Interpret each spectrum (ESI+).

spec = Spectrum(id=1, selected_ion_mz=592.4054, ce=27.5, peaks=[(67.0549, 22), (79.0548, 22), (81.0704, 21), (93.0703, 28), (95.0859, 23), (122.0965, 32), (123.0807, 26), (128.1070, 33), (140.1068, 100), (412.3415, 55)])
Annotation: Likely the lipid HexCer 24:1;O4 (C30H57NO10, [M+H]+). (p = 0.75).

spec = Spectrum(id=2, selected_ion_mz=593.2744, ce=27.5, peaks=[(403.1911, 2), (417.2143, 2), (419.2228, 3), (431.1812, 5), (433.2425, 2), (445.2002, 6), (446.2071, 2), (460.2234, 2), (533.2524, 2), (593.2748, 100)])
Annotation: C35H37N4O5+; most likely C35H36N4O5 as [M+H]+. No structure assigned. (p = 0.80).

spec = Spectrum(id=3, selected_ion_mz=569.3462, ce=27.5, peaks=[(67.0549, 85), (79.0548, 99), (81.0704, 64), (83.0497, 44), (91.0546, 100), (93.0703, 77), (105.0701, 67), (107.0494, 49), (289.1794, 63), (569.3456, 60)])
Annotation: Ion formula probably C34H49O7+. (p = 0.63).

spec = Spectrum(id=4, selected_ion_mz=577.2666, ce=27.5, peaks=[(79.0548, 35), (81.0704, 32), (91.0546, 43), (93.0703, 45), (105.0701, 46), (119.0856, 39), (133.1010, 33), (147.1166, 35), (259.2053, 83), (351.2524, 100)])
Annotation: A weak lead: SQMG 18:4, C27H44O11S, [M+H]+. (p = 0.78).

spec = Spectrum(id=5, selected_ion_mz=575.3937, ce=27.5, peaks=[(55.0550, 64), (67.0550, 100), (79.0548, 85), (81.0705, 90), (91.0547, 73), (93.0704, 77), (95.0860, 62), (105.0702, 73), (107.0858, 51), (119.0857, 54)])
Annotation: C34H55O7+; most likely C34H54O7 as [M+H]+. No structure assigned. (p = 0.75).

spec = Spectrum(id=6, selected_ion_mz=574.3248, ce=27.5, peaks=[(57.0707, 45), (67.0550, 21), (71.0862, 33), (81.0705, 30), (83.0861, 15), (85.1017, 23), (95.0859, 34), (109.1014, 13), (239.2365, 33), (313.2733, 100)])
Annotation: A weak lead: SQMG 16:0, C25H48O11S, [M+NH4]+. (p = 0.66).

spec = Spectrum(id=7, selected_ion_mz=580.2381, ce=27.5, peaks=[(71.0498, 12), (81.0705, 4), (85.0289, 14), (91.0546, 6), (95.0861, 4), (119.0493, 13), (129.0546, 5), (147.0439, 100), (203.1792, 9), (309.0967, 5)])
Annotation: [M+NH4]+ of C28H34O12; a weak lead is CC1OC(OC2C(O)C(OCc3ccccc3)OC(CO)C2OC(=O)C=Cc2ccc(O)cc2)C(O)C(O)C1O or something close to it. (p = 0.52).

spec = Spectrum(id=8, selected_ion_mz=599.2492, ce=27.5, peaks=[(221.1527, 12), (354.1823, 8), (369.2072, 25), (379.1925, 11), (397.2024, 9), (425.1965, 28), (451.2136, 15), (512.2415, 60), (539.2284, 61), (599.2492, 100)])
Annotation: Precursor loses C2H4O2 to 539.2284. Ranked ion formulas (unconfirmed): C33H35N4O7+ (score 0.65, explains 89%). The first would be C33H34N4O7 as [M+H]+. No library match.

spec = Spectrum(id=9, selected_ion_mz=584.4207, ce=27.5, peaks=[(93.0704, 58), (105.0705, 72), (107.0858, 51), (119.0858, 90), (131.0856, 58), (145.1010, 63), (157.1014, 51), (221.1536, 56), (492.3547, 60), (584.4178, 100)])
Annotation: Small ions: 157.1014 C12H13+, 145.1010 C11H13+, 131.0856 C10H11+, 119.0858 C9H11+, 107.0858 C8H11+, 105.0705 C8H9+, 93.0704 C7H9+. No formula scored well. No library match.

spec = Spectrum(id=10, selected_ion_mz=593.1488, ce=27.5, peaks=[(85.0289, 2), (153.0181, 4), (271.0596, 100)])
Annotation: [M+H]+ of C27H28O15; a weak lead is Apigenin 7-glucuronide-4'-rhamnoside, CC1OC(Oc2ccc(-c3cc(=O)c4c(O)cc(OC5OC(C(=O)O)C(O)C(O)C5O)cc4o3)cc2)C(O)C(O)C1O or something close to it. (p = 0.50).
Candidates for C27H28O15 [M+H]+, with the chance of each: 27% Apigenin 7-[rhamnosyl-(1->2)-galacturonide], CC1OC(OC2C(Oc3cc(O)c4c(=O)cc(-c5ccc(O)cc5)oc4c3)OC(C(=O)O)C(O)C2O)C(O)C(O)C1O | 6% Apigenin 7-glucuronide-4'-rhamnoside, CC1OC(Oc2ccc(-c3cc(=O)c4c(O)cc(OC5OC(C(=O)O)C(O)C(O)C5O)cc4o3)cc2)C(O)C(O)C1O | 6% COC(=O)C1OC(Oc2cc(O)c3c(=O)cc(-c4ccc(O)cc4)oc3c2)C(OC2OC(CO)C(O)C(O)C2O)C1O | 61% other

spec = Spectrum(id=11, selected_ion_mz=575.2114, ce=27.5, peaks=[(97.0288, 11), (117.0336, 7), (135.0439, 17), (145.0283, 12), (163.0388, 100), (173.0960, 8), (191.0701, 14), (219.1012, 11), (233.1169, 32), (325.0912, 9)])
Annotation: C29H35O12+; most likely C29H34O12 as [M+H]+. No structure assigned. (p = 0.80).

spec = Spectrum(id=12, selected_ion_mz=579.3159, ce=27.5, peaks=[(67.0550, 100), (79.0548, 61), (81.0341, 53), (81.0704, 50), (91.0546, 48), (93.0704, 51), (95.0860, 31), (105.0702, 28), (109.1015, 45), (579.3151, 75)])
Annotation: Small ions: 109.1015 C8H13+, 105.0702 C8H9+, 95.0860 C7H11+, 93.0704 C7H9+, 91.0546 C7H7+, 81.0704 C6H9+. Often a marker: 91.0546 (benzyl or tropylium); isomers are possible. No formula scored well. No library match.

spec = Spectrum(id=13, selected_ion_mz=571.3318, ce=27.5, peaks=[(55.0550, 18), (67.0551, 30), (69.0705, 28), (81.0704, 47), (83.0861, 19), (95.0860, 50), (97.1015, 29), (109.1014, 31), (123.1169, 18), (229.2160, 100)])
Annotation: Ion formula probably C26H51O13+. (p = 0.59).

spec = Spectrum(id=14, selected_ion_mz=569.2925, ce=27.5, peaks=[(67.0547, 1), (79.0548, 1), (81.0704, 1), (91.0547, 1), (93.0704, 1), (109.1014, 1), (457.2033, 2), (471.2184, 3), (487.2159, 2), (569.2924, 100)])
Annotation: C27H46NaO11+; most likely C27H46O11 as [M+Na]+. No structure assigned. (p = 0.75).

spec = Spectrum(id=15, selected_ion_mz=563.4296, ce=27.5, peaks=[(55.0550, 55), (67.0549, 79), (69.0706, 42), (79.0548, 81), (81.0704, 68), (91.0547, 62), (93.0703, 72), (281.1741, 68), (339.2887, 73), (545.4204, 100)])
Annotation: Precursor loses H2O to 545.4204. C34H59O6+; most likely C34H58O6 as [M+H]+. No structure assigned. (p = 0.77).

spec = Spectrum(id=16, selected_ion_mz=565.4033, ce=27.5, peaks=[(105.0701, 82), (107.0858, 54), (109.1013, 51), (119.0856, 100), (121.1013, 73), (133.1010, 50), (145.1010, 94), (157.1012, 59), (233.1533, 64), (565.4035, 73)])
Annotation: [M+H]+ of C40H52O2; a weak lead is CC(C#CC1=C(C)CC(O)CC1(C)C)=CC=CC(C)=CC=CC=C(C)C=CC=C(C)C#CC1C(C)=CC(O)CC1(C)C or something close to it. (p = 0.51).
Candidates, with the chance of each: 5% violaxanthin, CC(C=CC=C(C)C=CC12OC1(C)CC(O)CC2(C)C)=CC=CC=C(C)C=CC=C(C)C=CC12OC1(C)CC(O)CC2(C)C as [M+H-2H2O]+ | 5% CC(C#CC1=C(C)CC(O)CC1(C)C)=CC=CC(C)=CC=CC=C(C)C=CC=C(C)C#CC1C(C)=CC(O)CC1(C)C as [M+H]+ | 90% other

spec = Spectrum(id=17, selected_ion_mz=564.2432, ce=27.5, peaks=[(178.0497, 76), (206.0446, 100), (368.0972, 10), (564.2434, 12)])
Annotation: Ranked ion formulas (unconfirmed): C28H38NO11+ (score 0.81, explains 90%). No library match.

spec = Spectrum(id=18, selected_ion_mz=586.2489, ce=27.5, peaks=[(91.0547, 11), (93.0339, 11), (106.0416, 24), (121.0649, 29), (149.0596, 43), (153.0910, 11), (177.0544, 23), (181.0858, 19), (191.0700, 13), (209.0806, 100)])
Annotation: [M+NH4]+ of C27H36O13; a weak lead is Citrusin B, COc1cc(C(O)C(CO)Oc2c(OC)cc(C=CCO)cc2OC)ccc1OC1OC(CO)C(O)C(O)C1O or something close to it. (p = 0.52).
Candidates for C27H36O13 [M+NH4]+, with the chance of each: 29% Citrusin B, COc1cc(C(O)C(CO)Oc2c(OC)cc(C=CCO)cc2OC)ccc1OC1OC(CO)C(O)C(O)C1O | 11% Guaiacylglycerol beta-sinapyl ether 7-O-glucoside, COc1cc(C(OC2OC(CO)C(O)C(O)C2O)C(CO)Oc2c(OC)cc(C=CCO)cc2OC)ccc1O | 3% COc1cc(C(O)C(CO)Oc2c(OC)cc(C=CCOC3OC(CO)C(O)C(O)C3O)cc2OC)ccc1O | 57% other

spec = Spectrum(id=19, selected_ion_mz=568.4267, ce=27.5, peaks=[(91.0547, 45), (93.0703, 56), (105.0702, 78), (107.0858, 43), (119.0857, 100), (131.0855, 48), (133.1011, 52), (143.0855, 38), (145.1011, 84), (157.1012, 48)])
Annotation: Small ions: 157.1012 C12H13+, 145.1011 C11H13+, 133.1011 C10H13+, 131.0855 C10H11+, 119.0857 C9H11+, 105.0702 C8H9+, 93.0703 C7H9+, 91.0547 C7H7+. Often a marker: 91.0547 (benzyl or tropylium); isomers are possible. Ranked ion formulas (unconfirmed): C36H59NO2P+ (score 0.12, explains 100%). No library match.

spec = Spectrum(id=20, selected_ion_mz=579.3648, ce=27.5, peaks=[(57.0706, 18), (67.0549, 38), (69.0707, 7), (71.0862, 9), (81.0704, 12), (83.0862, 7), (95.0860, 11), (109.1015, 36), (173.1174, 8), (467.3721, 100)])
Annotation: Small ions: 173.1174 C9H17O3+, 109.1015 C8H13+, 95.0860 C7H11+, 81.0704 C6H9+. No formula scored well. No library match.

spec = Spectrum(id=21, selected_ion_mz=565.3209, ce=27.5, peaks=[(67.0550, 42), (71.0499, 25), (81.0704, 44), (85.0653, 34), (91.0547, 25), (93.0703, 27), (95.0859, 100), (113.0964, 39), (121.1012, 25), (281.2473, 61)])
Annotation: Small ions: 121.1012 C9H13+, 113.0964 C7H13O+, 95.0859 C7H11+, 93.0703 C7H9+, 91.0547 C7H7+, 85.0653 C5H9O+, 81.0704 C6H9+. Often a marker: 91.0547 (benzyl or tropylium); isomers are possible. Ranked ion formulas (unconfirmed): C27H49O12+ (score 0.79, explains 85%). The first would be C27H48O12 as [M+H]+. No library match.

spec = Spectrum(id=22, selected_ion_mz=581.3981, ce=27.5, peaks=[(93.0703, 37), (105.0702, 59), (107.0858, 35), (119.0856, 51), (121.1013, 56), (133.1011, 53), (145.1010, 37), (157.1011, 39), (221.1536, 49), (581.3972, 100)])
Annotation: C40H53O3+; most likely C40H52O3 as [M+H]+. No structure assigned. (p = 0.76).

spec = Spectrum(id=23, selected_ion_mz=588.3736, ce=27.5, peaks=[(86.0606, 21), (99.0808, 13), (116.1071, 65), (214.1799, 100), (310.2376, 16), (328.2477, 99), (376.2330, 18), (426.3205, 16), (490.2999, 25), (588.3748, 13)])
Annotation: Precursor loses C6H10O5 to 426.3205. Small ions: 116.1071 C6H14NO+, 99.0808 C6H11O+, 86.0606 C4H8NO+. Ranked ion formulas (unconfirmed): C30H54NO10+ (score 0.66, explains 79%). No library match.

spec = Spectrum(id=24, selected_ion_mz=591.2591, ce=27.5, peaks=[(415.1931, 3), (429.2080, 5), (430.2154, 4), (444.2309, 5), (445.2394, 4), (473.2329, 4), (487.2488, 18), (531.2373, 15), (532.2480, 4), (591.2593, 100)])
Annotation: Precursor loses C6H10O5 to 429.2080. Ion formula probably C35H35N4O5+.

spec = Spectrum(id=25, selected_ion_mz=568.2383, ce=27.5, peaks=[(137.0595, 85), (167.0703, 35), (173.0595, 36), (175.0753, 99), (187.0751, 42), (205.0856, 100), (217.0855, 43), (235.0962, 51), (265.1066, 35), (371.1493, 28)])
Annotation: [M+NH4]+ of C27H34O12; a weak lead is Isoeucommin A, COc1cc(C2OCC3C(c4cc(OC)c(O)c(OC)c4)OCC23)ccc1OC1OC(CO)C(O)C(O)C1O or something close to it. Likely class: Lignan glycosides. (p = 0.52).
Candidates for C27H34O12 [M+NH4]+, with the chance of each: 26% Isoeucommin A, COc1cc(C2OCC3C(c4cc(OC)c(O)c(OC)c4)OCC23)ccc1OC1OC(CO)C(O)C(O)C1O | 11% Eucommin A, COc1cc(C2OCC3C(c4cc(OC)c(OC5OC(CO)C(O)C(O)C5O)c(OC)c4)OCC23)ccc1O | 63% other

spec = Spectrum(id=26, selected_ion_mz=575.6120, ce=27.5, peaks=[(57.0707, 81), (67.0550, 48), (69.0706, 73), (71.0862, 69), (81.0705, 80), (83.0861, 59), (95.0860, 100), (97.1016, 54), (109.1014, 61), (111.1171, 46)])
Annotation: Ion formula probably C40H79O+. (p = 0.81).

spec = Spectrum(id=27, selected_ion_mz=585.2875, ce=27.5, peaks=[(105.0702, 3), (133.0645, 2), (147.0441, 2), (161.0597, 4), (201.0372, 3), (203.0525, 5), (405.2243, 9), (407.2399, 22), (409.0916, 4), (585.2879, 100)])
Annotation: Precursor loses C6H12O6 to 405.2243. Ion formula probably C27H46NaO12+. (p = 0.57).

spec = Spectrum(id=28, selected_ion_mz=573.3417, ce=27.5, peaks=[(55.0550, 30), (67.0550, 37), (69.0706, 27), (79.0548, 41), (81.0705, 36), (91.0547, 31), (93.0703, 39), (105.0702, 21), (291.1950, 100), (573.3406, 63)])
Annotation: Small ions: 105.0702 C8H9+, 93.0703 C7H9+, 91.0547 C7H7+, 79.0548 C6H7+. Often a marker: 91.0547 (benzyl or tropylium); isomers are possible. Ranked ion formulas (unconfirmed): C33H49O8+ (score 0.61, explains 73%). The first would be C33H48O8 as [M+H]+. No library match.

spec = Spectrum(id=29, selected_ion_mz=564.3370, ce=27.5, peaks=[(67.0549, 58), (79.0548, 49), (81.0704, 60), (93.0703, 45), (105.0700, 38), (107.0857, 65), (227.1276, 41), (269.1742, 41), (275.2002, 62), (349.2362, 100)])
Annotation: C27H50NO11+; most likely C27H46O11 as [M+NH4]+. No structure assigned. (p = 0.96).

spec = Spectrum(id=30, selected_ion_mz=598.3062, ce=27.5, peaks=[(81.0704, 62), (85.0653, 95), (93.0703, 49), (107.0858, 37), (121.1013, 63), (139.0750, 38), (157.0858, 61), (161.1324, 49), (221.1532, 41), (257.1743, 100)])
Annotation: Small ions: 161.1324 C12H17+, 157.0858 C8H13O3+, 121.1013 C9H13+, 107.0858 C8H11+, 93.0703 C7H9+, 85.0653 C5H9O+, 81.0704 C6H9+. Ranked ion formulas (unconfirmed): C26H48NO14+ (score 0.86, explains 100%). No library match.

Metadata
Source given for the study: Catalpa ovata
MS platform: Q Exactive
Title: Reference metabolome of Catalpa ovata, several tissues, redundant spectra removed
